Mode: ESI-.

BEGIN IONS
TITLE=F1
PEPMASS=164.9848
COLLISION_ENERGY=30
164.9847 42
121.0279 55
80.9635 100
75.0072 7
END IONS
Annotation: Ion C4H5O5S-, likely [M-H]- of C4H6O5S; structure open. A better scan would help confirm this. Estimated probability 0.89. The spectrum may be mixed. Retention 179 s.
Possible structures for C4H6O5S [M-H]- (probability): 5-oxooxolane-3-sulfonic acid, O=C1CC(S(=O)(=O)O)CO1 (0.16) | 5-oxooxolane-2-sulfonic acid, O=C1CCC(S(=O)(=O)O)O1 (0.08) | 2-oxooxolane-3-sulfonic acid, O=C1OCCC1S(=O)(=O)O (0.04) | not listed (0.72)
Assigned peaks: 75.0072 C2H3O3- loss of C2H2O2S | 80.9635 HO3S- loss of C4H4O2 | 164.9847 precursor

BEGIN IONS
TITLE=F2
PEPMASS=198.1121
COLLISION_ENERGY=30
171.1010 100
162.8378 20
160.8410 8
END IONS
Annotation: Best ion formula, uncertain: C10H16NO3-. Estimated probability 0.68. Retention 76 s.
Assigned peaks: 171.1010 C9H15O3- loss of HCN

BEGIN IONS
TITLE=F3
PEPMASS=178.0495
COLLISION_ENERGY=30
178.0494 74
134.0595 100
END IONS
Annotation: Ion C9H8NO3-, likely [M-H]- of C9H9NO3; structure open. A better scan would help confirm this. Estimated probability 0.85. Retention 179 s.
Possible structures for C9H9NO3 [M-H]- (probability): 4-Acetamidobenzoic acid, CC(=O)Nc1ccc(C(=O)O)cc1 (0.28) | Hippuric acid, O=C(O)CNC(=O)c1ccccc1 (0.04) | not listed (0.68)
Assigned peaks: 134.0595 C8H8NO- loss of CO2 | 178.0494 precursor

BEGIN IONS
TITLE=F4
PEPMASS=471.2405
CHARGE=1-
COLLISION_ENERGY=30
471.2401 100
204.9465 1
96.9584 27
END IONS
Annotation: [M-H]- of C24H40O7S; a weak lead is CC(CCC(=O)O)C1CCC2C3CCC4CC(OS(=O)(=O)O)CCC4(C)C3CC(O)C12C or something close to it. Estimated probability 0.53. Retention 92 s.
Possible structures for C24H40O7S [M-H]- (probability): Ursodeoxycholic acid 3-sulfate, CC(CCC(=O)O)C1CCC2C3C(O)CC4CC(OS(=O)(=O)O)CCC4(C)C3CCC12C (0.25) | CC(CCCOS(=O)(=O)O)C1CCCC2C1C(O)CC1C2C(O)CC2CC(=O)CCC21C (0.06) | Chenodeoxycholic acid sulfate, CC(CCC(=O)O)C1CCC2C3C(OS(=O)(=O)O)CC4CC(O)CCC4(C)C3CCC12C (0.06) | CC(CCC(=O)O)C1CCC2C3CCC4CC(O)(OS(=O)(=O)O)CCC4(C)C3CCC12C (0.05) | CC(CCC(=O)O)C1CCC2C3CCC4CC(OS(=O)(=O)O)CCC4(C)C3CC(O)C12C (0.04) | not listed (0.54)
Assigned peaks: 96.9584 HO4S- | 471.2401 precursor

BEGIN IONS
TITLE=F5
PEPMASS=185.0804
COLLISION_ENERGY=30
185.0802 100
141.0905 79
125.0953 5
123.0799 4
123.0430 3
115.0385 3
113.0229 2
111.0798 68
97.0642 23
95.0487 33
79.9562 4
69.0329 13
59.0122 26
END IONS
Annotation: Losses from the precursor: CO2 to 141.0905, C2H2O3 to 111.0798. Tentative formulas, best first: C9H13O4-, score 0.81. Top candidate: [M-H]- of C9H14O4. Under C9H13O4-: peaks explained: 141.0905 C8H13O2-, 123.0799 C8H11O-, 111.0798 C7H11O-, 97.0642 C6H9O-, 95.0487 C6H7O-, 69.0329 C4H5O-, 59.0122 C2H3O2-. Retention 91 s.

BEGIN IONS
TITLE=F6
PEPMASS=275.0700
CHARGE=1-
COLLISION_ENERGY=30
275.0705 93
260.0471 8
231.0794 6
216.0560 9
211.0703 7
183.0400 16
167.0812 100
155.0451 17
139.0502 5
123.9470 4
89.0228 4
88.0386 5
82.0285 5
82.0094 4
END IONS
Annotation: Tentative formulas, best first: C10H15N2O5S-, score 0.83. Top candidate: [M-H]- of C10H16N2O5S. Under C10H15N2O5S-: peaks explained: 231.0794 C9H15N2O3S-, 211.0703 C9H11N2O4-, 183.0400 C7H7N2O4-, 167.0812 C8H11N2O2-, 155.0451 C6H7N2O3-, 139.0502 C6H7N2O2-, 88.0386 C3H6NO2-, 82.0285 C4H4NO-. Retention 486 s.

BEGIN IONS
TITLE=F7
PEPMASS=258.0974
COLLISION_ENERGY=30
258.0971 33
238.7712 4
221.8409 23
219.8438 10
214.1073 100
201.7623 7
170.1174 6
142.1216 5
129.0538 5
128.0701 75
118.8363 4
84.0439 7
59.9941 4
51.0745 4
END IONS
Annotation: Best ion formula, uncertain: C11H16NO6-. Estimated probability 0.52. Retention 305 s.
Possible structures for C11H17NO6 [M-H]- (probability): 2-(oxane-2-carbonylamino)pentanedioic acid, O=C(O)CCC(NC(=O)C1CCCCO1)C(=O)O (0.05) | O=C(O)CCC(C(=O)O)N1CCCCC1C(=O)O (in silico) (0.04) | 2-[(2-methyloxolane-2-carbonyl)amino]pentanedioic acid, CC1(C(=O)NC(CCC(=O)O)C(=O)O)CCCO1 (0.04) | not listed (0.87)
Assigned peaks: 84.0439 C4H6NO- | 128.0701 C6H10NO2- | 129.0538 C6H9O3- | 142.1216 C8H16NO- | 170.1174 C9H16NO2- loss of C2O4 | 214.1073 C10H16NO4- loss of CO2 | 258.0971 precursor

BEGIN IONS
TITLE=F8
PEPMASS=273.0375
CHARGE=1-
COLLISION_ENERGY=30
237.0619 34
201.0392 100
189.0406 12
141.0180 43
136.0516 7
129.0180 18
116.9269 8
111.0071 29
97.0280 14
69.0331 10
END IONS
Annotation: Ion C8H14ClO8-, likely [M+Cl]- of C8H14O8; structure open. Estimated probability 0.75. Retention 453 s.
Possible structures for C8H14O8 [M+Cl]- (probability): 3,4,5-trihydroxy-6-(1,2,3-trihydroxypropyl)oxan-2-one, O=C1OC(C(O)C(O)CO)C(O)C(O)C1O (0.06) | O=C1OC(C(O)C(O)C(O)CO)C(O)C1O (0.06) | O=C(O)C(=O)CC(O)C(O)C(O)C(O)CO (0.05) | 1,2,3,6,7,8-hexahydroxyoctane-4,5-dione, O=C(C(=O)C(O)C(O)CO)C(O)C(O)CO (0.05) | 3-Deoxy-manno-oct-2-ulosonic acid, O=C(O)C1(O)CC(O)C(O)C(C(O)CO)O1 (0.05) | not listed (0.73)
Assigned peaks: 69.0331 C4H5O- | 97.0280 C5H5O2- | 111.0071 C5H3O3- | 129.0180 C5H5O4- | 141.0180 C6H5O4- | 201.0392 C8H9O6- loss of H5ClO2

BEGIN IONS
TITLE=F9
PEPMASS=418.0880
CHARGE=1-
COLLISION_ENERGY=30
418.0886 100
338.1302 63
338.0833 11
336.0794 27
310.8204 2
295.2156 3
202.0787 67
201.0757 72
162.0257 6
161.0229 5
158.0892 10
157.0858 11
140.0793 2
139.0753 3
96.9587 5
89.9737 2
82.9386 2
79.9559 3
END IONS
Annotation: Losses from the precursor: SO3 to 338.1302. Tentative formulas, best first: C16H18F2N3O6S-, score 0.08. Retention 83 s.

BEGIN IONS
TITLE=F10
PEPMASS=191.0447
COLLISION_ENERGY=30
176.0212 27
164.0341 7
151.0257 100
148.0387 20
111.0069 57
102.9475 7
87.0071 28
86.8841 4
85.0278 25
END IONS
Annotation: Losses from the precursor: HNCO to 148.0387. Tentative formulas, best first: C9H7N2O3-, score 0.78. Top candidate: [M-H]- of C9H8N2O3. Under C9H7N2O3-: fragments: 164.0341 C8H6NO3-, 148.0387 C8H6NO2-, 111.0069 C5H3O3-, 87.0071 C3H3O3-. Retention 78 s.

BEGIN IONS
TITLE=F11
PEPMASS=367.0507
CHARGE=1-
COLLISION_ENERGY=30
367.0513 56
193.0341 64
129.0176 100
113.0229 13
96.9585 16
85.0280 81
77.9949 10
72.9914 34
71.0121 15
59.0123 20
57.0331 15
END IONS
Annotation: Tentative formulas, best first: C12H15O13-, score 0.88; C13H19O8S2-, score 0.10. Top candidate: [M-H]- of C12H16O13. Under C12H15O13-: fragment formulas: 193.0341 C6H9O7-, 129.0176 C5H5O4-, 113.0229 C5H5O3-, 85.0280 C4H5O2-, 72.9914 C2HO3-, 71.0121 C3H3O2-, 59.0123 C2H3O2-, 57.0331 C3H5O-. Retention 603 s.

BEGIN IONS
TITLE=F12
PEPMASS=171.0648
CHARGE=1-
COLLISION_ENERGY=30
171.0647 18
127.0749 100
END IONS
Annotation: Ion C8H11O4-, likely [M-H]- of C8H12O4; structure open. Estimated probability 0.78. Retention 286 s.
Possible structures for C8H12O4 [M-H]- (probability): 1,4-Cyclohexanedicarboxylic acid, O=C(O)C1CCC(C(=O)O)CC1 (0.30) | not listed (0.70)
Assigned peaks: 127.0749 C7H11O2- loss of CO2 | 171.0647 precursor

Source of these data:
Organism: Homo sapiens
Acquired on: Thermo Q Exactive Plus Orbitrap
Study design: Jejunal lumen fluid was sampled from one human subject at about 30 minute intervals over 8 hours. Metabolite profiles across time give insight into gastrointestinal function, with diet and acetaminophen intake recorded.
Time: time point 9
Method: HILIC, negative mode
Material: jejunum lumen supernatant
Sample: factor: Time point 9
Data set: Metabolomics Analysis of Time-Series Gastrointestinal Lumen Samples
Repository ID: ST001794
